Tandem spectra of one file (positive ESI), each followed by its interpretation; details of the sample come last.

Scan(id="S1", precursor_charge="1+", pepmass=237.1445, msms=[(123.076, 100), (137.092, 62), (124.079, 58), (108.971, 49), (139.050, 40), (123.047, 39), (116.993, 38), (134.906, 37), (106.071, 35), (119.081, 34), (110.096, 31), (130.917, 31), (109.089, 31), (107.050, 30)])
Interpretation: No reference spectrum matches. No formula scored well. Elutes at 30.0 min.

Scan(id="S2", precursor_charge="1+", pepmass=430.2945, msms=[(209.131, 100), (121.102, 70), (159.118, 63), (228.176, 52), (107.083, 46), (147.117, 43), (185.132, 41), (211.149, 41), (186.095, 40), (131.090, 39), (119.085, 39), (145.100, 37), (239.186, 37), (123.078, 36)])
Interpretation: Composition C26H40NO4+; not identified further. A better scan would help confirm this. Elutes at 30.1 min.

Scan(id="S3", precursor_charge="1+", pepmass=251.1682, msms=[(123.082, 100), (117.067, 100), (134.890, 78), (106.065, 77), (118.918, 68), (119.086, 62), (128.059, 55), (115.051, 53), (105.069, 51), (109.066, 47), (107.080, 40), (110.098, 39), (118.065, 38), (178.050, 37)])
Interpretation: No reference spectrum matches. No formula scored well. Elutes at 30.1 min.

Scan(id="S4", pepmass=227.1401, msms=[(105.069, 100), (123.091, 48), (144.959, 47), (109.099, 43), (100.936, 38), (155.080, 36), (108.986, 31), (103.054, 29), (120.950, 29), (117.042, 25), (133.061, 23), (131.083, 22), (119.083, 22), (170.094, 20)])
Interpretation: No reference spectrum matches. No formula scored well. Fragments with one fitting formula: 103.054 C8H7+. Elutes at 30.1 min.

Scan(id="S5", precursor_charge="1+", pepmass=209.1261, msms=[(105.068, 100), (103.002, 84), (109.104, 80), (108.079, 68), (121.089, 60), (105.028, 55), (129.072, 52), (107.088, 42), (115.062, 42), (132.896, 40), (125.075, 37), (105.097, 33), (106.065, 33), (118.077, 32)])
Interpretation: The ion at 105.068 would be the monomer if this is a proton-bound dimer. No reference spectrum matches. No formula scored well. Elutes at 30.1 min.

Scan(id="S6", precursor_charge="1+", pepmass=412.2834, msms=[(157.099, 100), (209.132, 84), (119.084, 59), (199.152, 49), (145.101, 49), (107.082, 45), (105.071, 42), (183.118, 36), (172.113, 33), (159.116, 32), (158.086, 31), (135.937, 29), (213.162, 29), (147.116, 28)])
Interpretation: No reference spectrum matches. No formula scored well. Elutes at 30.1 min.

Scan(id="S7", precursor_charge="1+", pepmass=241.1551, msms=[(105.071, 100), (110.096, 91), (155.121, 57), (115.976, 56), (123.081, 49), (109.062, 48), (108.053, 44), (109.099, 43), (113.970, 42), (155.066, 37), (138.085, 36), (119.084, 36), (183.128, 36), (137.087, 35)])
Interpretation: Tentative composition C12H21N2O3+. Some main peaks are unassigned, so the spectrum may be mixed. Elutes at 30.2 min.

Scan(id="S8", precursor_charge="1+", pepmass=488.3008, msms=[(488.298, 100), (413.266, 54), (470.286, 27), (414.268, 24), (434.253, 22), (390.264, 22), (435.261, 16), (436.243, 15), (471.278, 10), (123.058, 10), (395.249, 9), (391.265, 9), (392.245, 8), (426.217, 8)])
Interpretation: Tentative composition C26H43NNaO6+. A better scan would help confirm this. Elutes at 30.2 min.

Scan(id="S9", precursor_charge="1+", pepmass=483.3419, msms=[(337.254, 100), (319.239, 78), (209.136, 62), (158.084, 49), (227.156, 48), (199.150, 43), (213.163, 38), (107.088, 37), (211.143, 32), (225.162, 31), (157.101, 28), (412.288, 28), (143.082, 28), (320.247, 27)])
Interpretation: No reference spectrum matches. No formula scored well. Fragments with one fitting formula: 157.101 C12H13+, 143.082 C6H11N2O2+. Elutes at 30.2 min.

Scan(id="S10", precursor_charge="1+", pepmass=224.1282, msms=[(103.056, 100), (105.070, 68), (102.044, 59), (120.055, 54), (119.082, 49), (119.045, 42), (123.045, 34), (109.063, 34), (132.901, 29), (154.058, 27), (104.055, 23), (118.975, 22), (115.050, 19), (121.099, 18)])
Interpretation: Tentative composition C12H18NO3+. A better scan would help confirm this. Some main peaks are unassigned, so the spectrum may be mixed. Elutes at 30.3 min.

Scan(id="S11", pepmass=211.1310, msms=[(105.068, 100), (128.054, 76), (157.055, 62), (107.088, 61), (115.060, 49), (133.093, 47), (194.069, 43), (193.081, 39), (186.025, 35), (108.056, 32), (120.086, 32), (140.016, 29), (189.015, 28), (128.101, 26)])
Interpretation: Tentative composition C10H20NaO3+. Some main peaks are unassigned, so the spectrum may be mixed. Elutes at 30.4 min.

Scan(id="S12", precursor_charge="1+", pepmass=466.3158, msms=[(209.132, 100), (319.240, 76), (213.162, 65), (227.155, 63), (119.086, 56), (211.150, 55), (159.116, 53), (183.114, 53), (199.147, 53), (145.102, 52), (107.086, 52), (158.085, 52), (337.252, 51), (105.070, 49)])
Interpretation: Composition C26H44NO6+; not identified further. A better scan would help confirm this. Elutes at 30.4 min.

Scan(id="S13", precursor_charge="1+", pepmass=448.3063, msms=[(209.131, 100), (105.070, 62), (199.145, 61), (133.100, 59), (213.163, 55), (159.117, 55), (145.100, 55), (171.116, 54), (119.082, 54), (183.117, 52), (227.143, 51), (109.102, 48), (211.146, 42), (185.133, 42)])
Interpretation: Composition C26H42NO5+; not identified further. A better scan would help confirm this. Elutes at 30.5 min.

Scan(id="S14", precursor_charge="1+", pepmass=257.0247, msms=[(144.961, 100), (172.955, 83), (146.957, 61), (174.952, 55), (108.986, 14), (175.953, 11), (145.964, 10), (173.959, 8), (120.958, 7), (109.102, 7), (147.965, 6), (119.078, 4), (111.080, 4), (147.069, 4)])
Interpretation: Reads as inorganic or metal-containing ion. Elutes at 30.5 min.

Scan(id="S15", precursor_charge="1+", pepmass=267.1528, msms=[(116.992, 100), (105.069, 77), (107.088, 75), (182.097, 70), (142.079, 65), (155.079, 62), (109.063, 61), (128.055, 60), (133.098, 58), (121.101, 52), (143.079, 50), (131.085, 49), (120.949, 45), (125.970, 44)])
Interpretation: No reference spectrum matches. No formula scored well. Fragments with one fitting formula: 121.101 C9H13+, 105.069 C8H9+. Elutes at 30.5 min.

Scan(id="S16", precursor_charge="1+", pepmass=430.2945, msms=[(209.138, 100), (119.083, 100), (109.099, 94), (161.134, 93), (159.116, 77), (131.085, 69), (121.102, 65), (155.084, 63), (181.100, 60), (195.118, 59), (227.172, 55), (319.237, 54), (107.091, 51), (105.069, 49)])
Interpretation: Tentative composition C26H40NO4+. A better scan would help confirm this. Some main peaks are unassigned, so the spectrum may be mixed. Elutes at 30.5 min.

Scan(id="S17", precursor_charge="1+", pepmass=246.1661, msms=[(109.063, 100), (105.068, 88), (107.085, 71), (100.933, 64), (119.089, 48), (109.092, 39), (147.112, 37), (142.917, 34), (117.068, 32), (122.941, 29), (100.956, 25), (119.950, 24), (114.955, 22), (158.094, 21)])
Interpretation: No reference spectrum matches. No formula scored well. Elutes at 30.6 min.

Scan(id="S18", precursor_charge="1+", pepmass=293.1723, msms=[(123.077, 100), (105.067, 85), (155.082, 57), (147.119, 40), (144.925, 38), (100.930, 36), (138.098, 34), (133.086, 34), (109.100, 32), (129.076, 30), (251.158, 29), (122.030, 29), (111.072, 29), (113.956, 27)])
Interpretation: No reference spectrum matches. No formula scored well. Fragments with one fitting formula: 133.086 C6H13O3+. Commonly read as 133.086 (polyethylene glycol unit), though other structures fit. Elutes at 30.6 min.

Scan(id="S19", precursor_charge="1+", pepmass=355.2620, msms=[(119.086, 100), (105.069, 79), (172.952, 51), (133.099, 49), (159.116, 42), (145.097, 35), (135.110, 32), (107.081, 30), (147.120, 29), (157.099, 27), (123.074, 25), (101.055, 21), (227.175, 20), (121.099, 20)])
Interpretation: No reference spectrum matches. No formula scored well. Fragments with one fitting formula: 145.097 C6H13N2O2+, 119.086 C9H11+, 107.081 C3H11N2O2+. Elutes at 30.6 min.

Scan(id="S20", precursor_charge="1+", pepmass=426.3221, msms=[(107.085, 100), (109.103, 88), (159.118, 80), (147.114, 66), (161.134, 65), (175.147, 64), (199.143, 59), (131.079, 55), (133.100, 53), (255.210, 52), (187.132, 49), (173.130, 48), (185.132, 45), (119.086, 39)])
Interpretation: Composition C24H44NO5+; not identified further. Elutes at 30.6 min.

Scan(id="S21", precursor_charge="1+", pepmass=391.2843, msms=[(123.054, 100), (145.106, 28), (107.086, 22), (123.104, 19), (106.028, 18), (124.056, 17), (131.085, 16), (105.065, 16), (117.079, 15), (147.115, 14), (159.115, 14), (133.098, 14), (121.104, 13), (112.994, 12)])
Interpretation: Composition C24H39O4+; not identified further. A better scan would help confirm this. Some main peaks are unassigned, so the spectrum may be mixed. Elutes at 30.7 min.

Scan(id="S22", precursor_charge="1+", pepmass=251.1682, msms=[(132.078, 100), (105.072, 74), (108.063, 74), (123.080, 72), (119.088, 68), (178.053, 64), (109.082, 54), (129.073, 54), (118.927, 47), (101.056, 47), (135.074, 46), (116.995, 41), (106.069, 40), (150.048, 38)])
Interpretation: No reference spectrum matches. No formula scored well. Elutes at 30.7 min.

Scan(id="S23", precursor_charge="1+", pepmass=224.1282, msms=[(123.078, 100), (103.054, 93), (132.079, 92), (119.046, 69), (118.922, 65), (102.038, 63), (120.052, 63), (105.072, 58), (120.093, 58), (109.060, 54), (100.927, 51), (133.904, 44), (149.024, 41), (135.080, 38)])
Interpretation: Tentative composition C12H18NO3+. Some main peaks are unassigned, so the spectrum may be mixed. Elutes at 30.7 min.

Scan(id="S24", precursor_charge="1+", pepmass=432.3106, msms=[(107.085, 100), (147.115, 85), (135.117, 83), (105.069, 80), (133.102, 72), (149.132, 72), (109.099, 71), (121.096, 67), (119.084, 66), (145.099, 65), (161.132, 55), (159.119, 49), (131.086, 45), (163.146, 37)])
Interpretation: Composition C26H42NO4+; not identified further. A better scan would help confirm this. Some main peaks are unassigned, so the spectrum may be mixed. Elutes at 30.8 min.

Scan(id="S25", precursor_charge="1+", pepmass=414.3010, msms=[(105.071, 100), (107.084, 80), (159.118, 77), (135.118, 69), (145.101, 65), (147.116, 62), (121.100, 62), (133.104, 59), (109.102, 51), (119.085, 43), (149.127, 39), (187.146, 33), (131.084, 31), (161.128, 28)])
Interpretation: Composition C26H40NO3+; not identified further. Elutes at 30.8 min.

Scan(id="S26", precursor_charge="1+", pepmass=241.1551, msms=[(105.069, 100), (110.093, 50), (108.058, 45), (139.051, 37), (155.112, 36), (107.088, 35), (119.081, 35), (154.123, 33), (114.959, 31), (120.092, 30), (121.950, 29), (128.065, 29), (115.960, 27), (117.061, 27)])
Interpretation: Tentative composition C12H21N2O3+. Some main peaks are unassigned, so the spectrum may be mixed. Elutes at 30.8 min.

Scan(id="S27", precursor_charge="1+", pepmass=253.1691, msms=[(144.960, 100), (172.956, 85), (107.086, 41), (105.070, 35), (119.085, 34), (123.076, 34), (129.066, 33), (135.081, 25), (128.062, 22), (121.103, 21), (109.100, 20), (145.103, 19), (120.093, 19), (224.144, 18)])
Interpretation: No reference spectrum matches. No formula scored well. Fragments with one fitting formula: 107.086 C8H11+, 105.070 C8H9+. Elutes at 30.8 min.

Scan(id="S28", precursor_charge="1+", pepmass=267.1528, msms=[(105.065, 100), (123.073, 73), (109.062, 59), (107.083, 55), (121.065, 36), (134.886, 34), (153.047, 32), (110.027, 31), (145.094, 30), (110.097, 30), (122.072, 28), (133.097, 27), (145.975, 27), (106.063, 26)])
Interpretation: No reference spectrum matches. No formula scored well. Fragments with one fitting formula: 121.065 C8H9O+, 110.097 C7H12N+. Elutes at 30.8 min.

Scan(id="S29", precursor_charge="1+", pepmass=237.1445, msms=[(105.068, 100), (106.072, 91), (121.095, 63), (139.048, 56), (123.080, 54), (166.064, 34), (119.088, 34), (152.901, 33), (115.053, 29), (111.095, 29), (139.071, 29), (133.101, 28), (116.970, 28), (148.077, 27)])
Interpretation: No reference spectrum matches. No formula scored well. Elutes at 30.9 min.

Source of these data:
Listed for the study as a whole: rat, mouse
Instrument: 6530 QTOF/MS
Preparation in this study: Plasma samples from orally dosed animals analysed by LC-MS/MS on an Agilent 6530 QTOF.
Sample metadata: time: 1 h; material: plasma
Data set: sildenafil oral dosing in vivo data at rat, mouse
Tags: sildenafil, in vivo, oral dosing, rat, mouse
MassIVE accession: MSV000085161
